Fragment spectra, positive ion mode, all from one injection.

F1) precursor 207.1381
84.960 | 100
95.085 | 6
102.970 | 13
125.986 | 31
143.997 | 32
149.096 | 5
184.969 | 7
Composition C13H19O2+; not identified further. A better scan would help confirm this. Some main peaks are unassigned, so the spectrum may be mixed. Elutes at 2.5 min.

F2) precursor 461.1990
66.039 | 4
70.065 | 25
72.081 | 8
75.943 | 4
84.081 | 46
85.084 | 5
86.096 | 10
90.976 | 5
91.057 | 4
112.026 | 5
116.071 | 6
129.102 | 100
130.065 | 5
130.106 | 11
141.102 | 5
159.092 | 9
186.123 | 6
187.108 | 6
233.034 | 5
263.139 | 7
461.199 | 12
Ranked ion formulas (unconfirmed): C17H29N6O9+, score 0.26. Small ions: 159.092 C10H11N2+, 141.102 C7H13N2O+, 129.102 C6H13N2O+, 116.071 C5H10NO2+, 86.096 C5H12N+, 84.081 C5H10N+, 72.081 C4H10N+, 70.065 C4H8N+. Possible markers: 84.081 (lysine or pipecolate immonium), 70.065 (proline immonium). Elutes at 2.5 min.

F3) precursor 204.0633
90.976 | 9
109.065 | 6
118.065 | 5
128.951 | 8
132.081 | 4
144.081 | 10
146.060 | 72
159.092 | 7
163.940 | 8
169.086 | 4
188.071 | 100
Ion formula probably C9H11NNaO3+. Another ion of the same compound would help confirm this. Some main peaks are unassigned, so the spectrum may be mixed. Elutes at 1.3 min.

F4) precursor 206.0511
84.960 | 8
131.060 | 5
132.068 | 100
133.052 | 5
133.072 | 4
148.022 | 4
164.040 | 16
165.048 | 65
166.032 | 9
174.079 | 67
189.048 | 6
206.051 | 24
Losses from the precursor: C2H2O to 164.040. Small ions: 131.060 C8H7N2+. Elutes at 2.2 min.

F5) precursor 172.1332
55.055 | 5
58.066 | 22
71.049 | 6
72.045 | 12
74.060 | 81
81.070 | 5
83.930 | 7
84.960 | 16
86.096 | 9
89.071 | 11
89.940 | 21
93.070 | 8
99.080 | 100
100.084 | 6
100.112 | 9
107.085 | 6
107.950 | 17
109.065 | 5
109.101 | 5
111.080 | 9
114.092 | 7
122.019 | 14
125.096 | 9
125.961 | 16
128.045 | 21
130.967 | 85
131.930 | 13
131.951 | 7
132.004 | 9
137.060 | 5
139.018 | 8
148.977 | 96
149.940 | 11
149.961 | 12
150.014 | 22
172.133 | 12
Likely formula C9H17NO2 ([M+H]+, ion C9H18NO2+). Some main peaks are unassigned, so the spectrum may be mixed. Elutes at 2.2 min.

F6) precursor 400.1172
64.072 | 5
82.107 | 5
84.044 | 17 [C4H6NO+]
110.071 | 6 [C5H8N3+]
140.017 | 92 [C6H6NOS+]
141.020 | 13
166.032 | 15 [C8H8NOS+]
182.027 | 100 [C8H8NO2S+ from *Sc1cc(NC(C)=O)ccc1O]
183.031 | 7
208.043 | 81 [C10H10NO2S+]
211.129 | 6
222.038 | 5 [C14H8NS+]
225.044 | 6
225.069 | 13 [C10H13N2O2S+]
254.047 | 7 [C11H12NO4S+ from *C(CSc1cc(NC(C)=O)ccc1O)C(=O)O]
259.124 | 6
271.074 | 41 [C11H15N2O4S+ from *NC(CSc1cc(NC(C)=O)ccc1O)C(=O)O]
272.079 | 10
309.662 | 8
[M+H]+ of C16H21N3O7S, probably CC(=O)Nc1ccc(O)c(SCC(NC(=O)CCC(N)C(=O)O)C(=O)O)c1. Likely class: Carboxylic acids and derivatives. (p = 0.75). Elutes at 0.9 min.
Structure candidates for C16H21N3O7S [M+H]+, most likely first: CC(=O)Nc1ccc(O)c(SCC(NC(=O)CCC(N)C(=O)O)C(=O)O)c1, p=0.75 | other, p=0.25

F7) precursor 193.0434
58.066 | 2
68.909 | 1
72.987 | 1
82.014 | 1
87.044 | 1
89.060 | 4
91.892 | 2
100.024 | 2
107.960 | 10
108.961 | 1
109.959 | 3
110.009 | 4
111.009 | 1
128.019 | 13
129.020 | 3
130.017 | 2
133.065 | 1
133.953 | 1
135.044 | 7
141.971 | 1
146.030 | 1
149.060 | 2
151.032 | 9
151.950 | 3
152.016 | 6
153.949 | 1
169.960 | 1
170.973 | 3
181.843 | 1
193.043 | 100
Losses from the precursor: C2H2O to 151.032. Elutes at 2.6 min.

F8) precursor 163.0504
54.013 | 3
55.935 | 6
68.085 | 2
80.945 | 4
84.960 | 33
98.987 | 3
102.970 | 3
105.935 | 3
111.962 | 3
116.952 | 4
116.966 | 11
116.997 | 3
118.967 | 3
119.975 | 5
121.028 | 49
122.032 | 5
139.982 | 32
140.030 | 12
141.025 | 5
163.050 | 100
Tentatively Fenadiazole, Oc1ccccc1-c1nnco1 (C8H6N2O2, [M+H]+). Elutes at 1.5 min.

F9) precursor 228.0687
140.017 | 100 [C6H6NOS+ (C4H8O2 lost)]
141.020 | 7
163.940 | 6
182.027 | 40 [C8H8NO2S+ (C2H6O lost)]
210.058 | 7 [C10H12NO2S+ (H2O lost)]
Likely formula C10H13NO3S ([M+H]+, ion C10H14NO3S+). (p = 0.86). Elutes at 2.0 min.

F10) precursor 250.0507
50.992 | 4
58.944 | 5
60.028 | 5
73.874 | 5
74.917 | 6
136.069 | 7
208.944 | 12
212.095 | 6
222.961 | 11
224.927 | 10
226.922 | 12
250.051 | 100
Ion formula probably C10H13NNaO3S+. Another ion of the same compound would help confirm this. Elutes at 2.0 min.

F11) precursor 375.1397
56.050 | 5 [C3H6N+]
70.065 | 11 [C4H8N+]
72.081 | 16 [C4H10N+]
84.081 | 10 [C5H10N+]
86.096 | 21 [C5H12N+]
91.891 | 13
104.053 | 10
108.044 | 16 [C6H6NO+]
138.129 | 6 [C9H16N+]
182.081 | 100 [C9H12NO3+]
183.085 | 8
185.197 | 6
328.269 | 6
372.779 | 6
Ion formula probably C15H23N2O9+. A better scan would help confirm this. (p = 0.79). Elutes at 0.7 min.

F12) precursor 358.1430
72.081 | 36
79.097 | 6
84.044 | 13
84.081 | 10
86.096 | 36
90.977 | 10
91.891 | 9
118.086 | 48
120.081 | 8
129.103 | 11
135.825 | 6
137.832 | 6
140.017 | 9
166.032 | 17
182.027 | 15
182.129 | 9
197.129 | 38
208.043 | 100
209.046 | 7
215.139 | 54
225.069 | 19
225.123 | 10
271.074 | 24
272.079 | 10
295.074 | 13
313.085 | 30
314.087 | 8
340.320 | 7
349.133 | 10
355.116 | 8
Ranked ion formulas (unconfirmed): C15H24N3O5S+, score 0.54. The first would be C15H23N3O5S as [M+H]+. Under C15H24N3O5S+: main product ions: 313.085 C13H17N2O5S+, 295.074 C13H15N2O4S+, 271.074 C11H15N2O4S+, 225.123 C11H17N2O3+, 225.069 C10H13N2O2S+, 215.139 C10H19N2O3+, 208.043 C10H10NO2S+, 197.129 C10H17N2O2+, 182.129 C9H16N3O+, 182.027 C8H8NO2S+, 166.032 C8H8NOS+, 140.017 C6H6NOS+, 129.103 C6H13N2O+, 120.081 C8H10N+, 118.086 C5H12NO2+, 86.096 C5H12N+, 84.081 C5H10N+, 84.044 C4H6NO+, 72.081 C4H10N+. Losses from the precursor: C2H7N to 313.085. Elutes at 2.0 min.

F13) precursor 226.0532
84.960 | 7
90.977 | 100
95.086 | 6 [C7H11+]
108.044 | 6 [C6H6NO+]
140.017 | 46 [C6H6NOS+ (C4H6O2 lost)]
143.997 | 5
149.006 | 6 [C8H5OS+ (C2H7NO2 lost)]
158.964 | 7
161.970 | 5
163.940 | 7
166.032 | 86 [C8H8NOS+ (C2H4O2 lost)]
167.016 | 10 [C8H7O2S+ (C2H5NO lost)]
167.036 | 11
208.043 | 43 [C10H10NO2S+ (H2O lost)]
226.053 | 43 [C10H12NO3S+ (precursor)]
Ion formula probably C10H12NO3S+. (p = 0.55). Elutes at 2.4 min.

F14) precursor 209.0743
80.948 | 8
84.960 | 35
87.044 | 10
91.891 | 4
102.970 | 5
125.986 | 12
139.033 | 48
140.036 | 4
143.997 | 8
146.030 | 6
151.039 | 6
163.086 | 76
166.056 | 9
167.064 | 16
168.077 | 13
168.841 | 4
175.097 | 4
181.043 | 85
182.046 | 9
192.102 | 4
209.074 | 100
Ranked ion formulas (unconfirmed): C10H13N2OS+, score 0.56. The first would be C10H12N2OS as [M+H]+. Under C10H13N2OS+: assigned ions: 181.043 C8H9N2OS+, 167.064 C8H11N2S+, 163.086 C9H11N2O+, 139.033 C6H7N2S+. Losses from the precursor: C2H4 to 181.043, C2H2O to 167.064. Elutes at 2.3 min.

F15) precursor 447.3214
70.065 | 8 [C4H8N+]
72.081 | 6 [C4H10N+]
81.111 | 5
84.081 | 9 [C5H10N+]
86.096 | 34 [C5H12N+]
87.044 | 9 [C4H7O2+]
129.102 | 8 [C6H13N2O+]
130.106 | 5
270.265 | 5
274.964 | 5
447.321 | 100 [C26H43N2O4+ (precursor)]
Ion formula probably C26H43N2O4+. (p = 0.83). Elutes at 2.4 min.

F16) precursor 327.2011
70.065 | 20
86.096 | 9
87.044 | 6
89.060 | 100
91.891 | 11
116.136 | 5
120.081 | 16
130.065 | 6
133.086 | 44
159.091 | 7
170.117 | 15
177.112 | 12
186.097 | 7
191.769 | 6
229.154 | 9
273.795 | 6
Small ions: 170.117 C9H16NO2+, 133.086 C6H13O3+, 120.081 C8H10N+, 89.060 C4H9O2+, 87.044 C4H7O2+, 86.096 C5H12N+, 70.065 C4H8N+. Possible markers: 133.086 (polyethylene glycol unit), 120.081 (phenylalanine immonium), 89.060 (polyethylene glycol unit). Elutes at 2.2 min.

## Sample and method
Source: Homo sapiens
Instrument: Q Exactive
Study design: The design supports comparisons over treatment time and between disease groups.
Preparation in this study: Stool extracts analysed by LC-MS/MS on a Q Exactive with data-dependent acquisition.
Sample metadata: material: feces; clinical group: Crohn's disease; time: week 0
Study: Untargeted Metabolomics Samples UCSD
Keywords: untargeted metabolomics, LCMS
